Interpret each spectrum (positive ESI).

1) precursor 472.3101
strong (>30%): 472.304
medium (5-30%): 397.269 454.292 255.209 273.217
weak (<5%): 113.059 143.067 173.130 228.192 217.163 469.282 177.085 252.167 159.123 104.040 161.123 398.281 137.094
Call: Best ion formula, uncertain: C28H42NO5+. This scan alone may not settle the call. tR 334 s.

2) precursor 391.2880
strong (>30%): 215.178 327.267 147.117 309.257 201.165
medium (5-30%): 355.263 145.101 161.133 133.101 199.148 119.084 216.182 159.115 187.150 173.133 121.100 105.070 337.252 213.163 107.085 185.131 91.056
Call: The ion is C24H39O4+. Class: Steroids and steroid derivatives. Confidence 1.00. tR 336 s.
Peak formulas, by exact mass: 105.070 C8H9+; 107.085 C8H11+; 121.100 C9H13+; 133.101 C10H13+; 145.101 C11H13+; 147.117 C11H15+; 161.133 C12H17+; 173.133 C13H17+; 199.148 C15H19+ (C9H20O4 lost); 213.163 C16H21+ (C8H18O4 lost); 309.257 C23H33+ (CH6O4 lost); 337.252 C24H33O+ (3 H2O lost); 355.263 C24H35O2+ (2 H2O lost)

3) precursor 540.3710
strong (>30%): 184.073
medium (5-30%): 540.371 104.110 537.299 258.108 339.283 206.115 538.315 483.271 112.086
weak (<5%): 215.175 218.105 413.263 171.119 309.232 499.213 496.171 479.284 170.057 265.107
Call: Best ion formula, uncertain: C26H55NO8P+. Confidence 0.80. tR 336 s.
Peak formulas, by exact mass: 170.057 C4H13NO4P+; 184.073 C5H15NO4P+; 265.107 C14H17O5+; 540.371 C26H55NO8P+ (precursor)

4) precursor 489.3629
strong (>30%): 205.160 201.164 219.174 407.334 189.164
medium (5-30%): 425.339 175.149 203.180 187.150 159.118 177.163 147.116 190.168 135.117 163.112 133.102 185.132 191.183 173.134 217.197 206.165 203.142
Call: Likely euscaphic acid, CC1CCC2(C(=O)O)CCC3(C)C(=CCC4C5(C)CC(O)C(O)C(C)(C)C5CCC43C)C2C1(C)O or a close isomer (C30H48O5, [M+H]+). Class: Prenol lipids. Confidence 0.90. tR 342 s.
Peak formulas, by exact mass: 135.117 C10H15+; 159.118 C12H15+; 163.112 C11H15O+; 175.149 C13H19+; 185.132 C14H17+; 189.164 C14H21+; 201.164 C15H21+; 203.180 C15H23+; 205.160 C14H21O+; 219.174 C15H23O+
Ranked candidates for C30H48O5 [M+H]+: euscaphic acid, CC1CCC2(C(=O)O)CCC3(C)C(=CCC4C5(C)CC(O)C(O)C(C)(C)C5CCC43C)C2C1(C)O (32%); arjunic acid, CC1(C)CCC2(C(=O)O)CCC3(C)C(=CCC4C5(C)CC(O)C(O)C(C)(C)C5CCC43C)C2C1O (7%); CC(C(=O)O)C1(O)CCC2C3=CCC4C5(C)CC(O)C(O)C(C)(C)C5CCC4(C)C3(C)CCC21C (4%); CC1(C)CCC2(C(=O)O)CCC3(C)C(=CCC4C5(C)CC(O)C(O)C(C)(C)C5CCC43C)C2(O)C1 (4%); none of these (53%)

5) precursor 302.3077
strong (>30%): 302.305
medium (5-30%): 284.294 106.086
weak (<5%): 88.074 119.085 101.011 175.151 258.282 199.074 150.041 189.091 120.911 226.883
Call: The ion is C18H40NO2+. This scan alone may not settle the call. tR 345 s.

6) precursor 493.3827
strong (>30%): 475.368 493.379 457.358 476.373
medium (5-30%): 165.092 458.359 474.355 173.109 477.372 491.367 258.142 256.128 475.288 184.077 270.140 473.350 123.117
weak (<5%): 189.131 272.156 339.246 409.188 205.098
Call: Losses from the precursor: H2O to 475.368, 2 H2O to 457.358. Low-mass fragments fit 165.092 C10H13O2+, 123.117 C9H15+. tR 348 s.

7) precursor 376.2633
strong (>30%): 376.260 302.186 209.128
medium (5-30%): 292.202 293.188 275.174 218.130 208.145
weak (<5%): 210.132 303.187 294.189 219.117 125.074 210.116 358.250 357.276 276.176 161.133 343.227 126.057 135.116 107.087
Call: Tentatively CC(C)(C)C(=O)Nc1cc(NC(=O)C(C)(C)C)cc(NC(=O)C(C)(C)C)c1 (C21H33N3O3, [M+H]+). Class: Benzene and substituted derivatives. Confidence 0.51. tR 356 s.
Peak formulas, by exact mass: 161.133 C12H17+; 208.145 C11H18N3O+ (C10H16O2 lost); 209.128 C11H17N2O2+ (C10H17NO lost); 275.174 C16H23N2O2+ (C5H11NO lost); 292.202 C16H26N3O2+ (C5H8O lost); 293.188 C19H23N3+•; 302.186 C17H24N3O2+ (C4H10O lost); 358.250 C21H32N3O2+ (H2O lost); 376.260 C21H34N3O3+ (precursor)
Ranked candidates for C21H33N3O3 [M+H]+: CC(C)(C)C(=O)Nc1cc(NC(=O)C(C)(C)C)cc(NC(=O)C(C)(C)C)c1 (51%); none of these (49%)

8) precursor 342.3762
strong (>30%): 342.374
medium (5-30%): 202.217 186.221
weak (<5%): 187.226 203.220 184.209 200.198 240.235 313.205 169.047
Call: Formula candidates: C22H48NO+ (score 0.70, explains 47%). Assuming C22H48NO+: peaks explained: 202.217 C12H28NO+, 186.221 C12H28N+. tR 356 s.

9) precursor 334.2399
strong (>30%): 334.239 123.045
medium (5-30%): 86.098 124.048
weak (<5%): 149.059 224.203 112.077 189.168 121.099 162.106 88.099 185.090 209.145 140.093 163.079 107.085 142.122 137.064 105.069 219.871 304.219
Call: The ion is C20H32NO3+. Class: Piperidines. This scan alone may not settle the call. Confidence 0.95. tR 371 s.
Peak formulas, by exact mass: 107.085 C8H11+; 123.045 C7H7O2+; 149.059 C9H9O2+ (C11H23NO lost); 334.239 C20H32NO3+ (precursor)

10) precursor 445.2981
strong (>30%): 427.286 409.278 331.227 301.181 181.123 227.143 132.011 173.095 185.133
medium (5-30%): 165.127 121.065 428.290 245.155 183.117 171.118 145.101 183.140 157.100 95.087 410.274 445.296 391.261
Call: Ion C27H41O5+, likely [M+H]+ of C27H40O5; structure open. Confidence 0.86. tR 372 s.
Peak formulas, by exact mass: 121.065 C8H9O+; 145.101 C11H13+; 157.100 C12H13+; 165.127 C11H17O+; 173.095 C12H13O+; 181.123 C11H17O2+; 183.117 C14H15+; 185.133 C14H17+; 227.143 C16H19O+; 245.155 C16H21O2+; 301.181 C19H25O3+ (C8H16O2 lost); 331.227 C21H31O3+ (C6H10O2 lost); 427.286 C27H39O4+ (H2O lost); 445.296 C27H41O5+ (precursor)
Ranked candidates for C27H40O5 [M+H]+: CC1CCC2(OC1)OC1CC3C4CCC5=CC(O)C(O)CC5(C)C4CC(=O)C3(C)C1C2C (10%); CC1CCC2(OC1)OC1CC3C4CCC5CC(=O)CCC5(C)C4CC(=O)C3(C)C1(O)C2C (5%); none of these (85%)

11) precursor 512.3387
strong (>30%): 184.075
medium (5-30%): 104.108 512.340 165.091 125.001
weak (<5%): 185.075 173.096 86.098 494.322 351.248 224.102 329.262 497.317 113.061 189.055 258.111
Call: A weak lead: LPC 16:0;O, C24H50NO8P, [M+H]+. Confidence 0.95. tR 375 s.
Peak formulas, by exact mass: 104.108 C5H14NO+; 165.091 C10H13O2+; 184.075 C12H10NO+; 512.340 C24H51NO8P+ (precursor)

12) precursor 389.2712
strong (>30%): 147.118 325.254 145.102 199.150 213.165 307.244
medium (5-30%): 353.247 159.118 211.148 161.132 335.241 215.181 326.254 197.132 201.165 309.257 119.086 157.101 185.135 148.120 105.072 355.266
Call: Best ion formula, uncertain: C24H37O4+. This ion alone may not settle the call. tR 379 s.

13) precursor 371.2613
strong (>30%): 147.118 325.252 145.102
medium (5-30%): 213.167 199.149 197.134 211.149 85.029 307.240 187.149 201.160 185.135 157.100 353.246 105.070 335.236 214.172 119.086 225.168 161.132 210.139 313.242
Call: The ion is C24H35O3+. Class: Steroids and steroid derivatives. Confidence 1.00. tR 379 s.
Peak formulas, by exact mass: 85.029 C4H5O2+; 105.070 C8H9+; 119.086 C9H11+; 145.102 C11H13+; 157.100 C12H13+; 161.132 C12H17+; 187.149 C14H19+ (C10H16O3 lost); 199.149 C15H19+ (C9H16O3 lost); 211.149 C16H19+ (C8H16O3 lost); 325.252 C23H33O+ (CH2O2 lost); 335.236 C24H31O+ (2 H2O lost); 353.246 C24H33O2+ (H2O lost)
Ranked candidates for C24H34O3 [M+H]+: CC(CCC(=O)O)C1CCC2C3C=CC4C=CCCC4(C)C3CC(=O)C12C (in silico) (10%); 3-Oxo-5beta-chola-8(14),11-dien-24-oic Acid, CC(CCC(=O)O)C1CCC2=C3CCC4CC(=O)CCC4(C)C3C=CC21C (4%); none of these (86%)

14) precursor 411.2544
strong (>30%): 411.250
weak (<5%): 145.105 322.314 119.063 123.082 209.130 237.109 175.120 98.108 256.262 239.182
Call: Best ion formula, uncertain: C24H36NaO4+. This scan alone may not settle the call. tR 380 s.

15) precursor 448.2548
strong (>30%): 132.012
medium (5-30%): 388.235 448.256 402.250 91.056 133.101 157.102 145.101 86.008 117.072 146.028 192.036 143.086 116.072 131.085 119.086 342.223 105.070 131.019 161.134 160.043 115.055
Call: Low-mass fragments fit 145.101 C11H13+, 133.101 C10H13+, 119.086 C9H11+, 115.055 C9H7+, 105.070 C8H9+. tR 383 s.

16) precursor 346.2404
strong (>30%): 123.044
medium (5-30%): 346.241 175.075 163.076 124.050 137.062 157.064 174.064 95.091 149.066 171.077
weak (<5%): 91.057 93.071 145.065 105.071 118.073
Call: Formula candidates: C21H32NO3+ (score 0.72, explains 42%). If right, neutral C21H31NO3, [M+H]+. Assuming C21H32NO3+: fragments: 175.075 C11H11O2+, 163.076 C10H11O2+, 145.065 C10H9O+, 123.044 C7H7O2+, 105.071 C8H9+. tR 387 s.

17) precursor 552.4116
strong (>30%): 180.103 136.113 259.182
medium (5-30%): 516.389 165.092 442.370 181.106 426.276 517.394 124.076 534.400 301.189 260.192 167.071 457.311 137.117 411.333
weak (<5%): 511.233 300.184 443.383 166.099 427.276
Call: Low-mass fragments fit 165.092 C10H13O2+, 136.113 C9H14N+, 124.076 C7H10NO+. tR 393 s.

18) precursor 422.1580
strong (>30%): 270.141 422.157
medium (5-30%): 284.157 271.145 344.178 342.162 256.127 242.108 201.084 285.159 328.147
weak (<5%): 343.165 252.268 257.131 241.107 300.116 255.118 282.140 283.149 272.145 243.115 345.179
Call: The ion is C20H25FN3O4S+. tR 398 s.

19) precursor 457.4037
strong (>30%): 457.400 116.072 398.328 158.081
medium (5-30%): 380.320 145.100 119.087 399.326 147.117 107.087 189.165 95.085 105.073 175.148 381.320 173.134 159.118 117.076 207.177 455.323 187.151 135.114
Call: Losses from the precursor: C3H9N to 398.328. Low-mass fragments fit 147.117 C11H15+. tR 398 s.

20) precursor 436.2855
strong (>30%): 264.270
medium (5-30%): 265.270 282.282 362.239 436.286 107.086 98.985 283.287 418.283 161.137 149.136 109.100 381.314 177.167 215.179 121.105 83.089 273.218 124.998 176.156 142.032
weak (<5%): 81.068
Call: The ion is C21H43NO6P+. This scan alone may not settle the call. Confidence 0.97. tR 401 s.
Peak formulas, by exact mass: 107.086 C8H11+; 215.179 C16H23+; 264.270 C18H34N+ (C3H9O6P lost); 436.286 C21H43NO6P+ (precursor)

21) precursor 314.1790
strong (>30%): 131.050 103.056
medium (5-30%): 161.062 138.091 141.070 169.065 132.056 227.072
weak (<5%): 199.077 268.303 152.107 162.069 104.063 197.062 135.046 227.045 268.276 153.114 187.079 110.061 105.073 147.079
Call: Best ion formula, uncertain: C19H24NO3+. This scan alone may not settle the call. Confidence 0.80. tR 404 s.
Peak formulas, by exact mass: 131.050 C9H7O+ (C10H17NO2 lost); 138.091 C8H12NO+ (C11H12O2 lost); 141.070 C11H9+ (C8H15NO3 lost); 169.065 C12H9O+ (C7H15NO2 lost)

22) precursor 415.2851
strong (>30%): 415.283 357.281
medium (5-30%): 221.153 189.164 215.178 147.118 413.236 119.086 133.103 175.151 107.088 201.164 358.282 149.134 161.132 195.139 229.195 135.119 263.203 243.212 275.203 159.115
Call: The ion is C24H40NaO4+. This scan alone may not settle the call. tR 407 s.

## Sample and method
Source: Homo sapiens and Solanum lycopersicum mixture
Acquired on: maXis
Preparation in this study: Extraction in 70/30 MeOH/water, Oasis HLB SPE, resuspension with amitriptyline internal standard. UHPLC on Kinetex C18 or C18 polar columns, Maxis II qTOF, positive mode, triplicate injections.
Sample: extract: 70/30 methanol/water, SPE Oasis HLB; material: mixture of human serum (NIST SRM 1950), human fecal extracts and tomato seedling extract; serum percent: 50
Dataset: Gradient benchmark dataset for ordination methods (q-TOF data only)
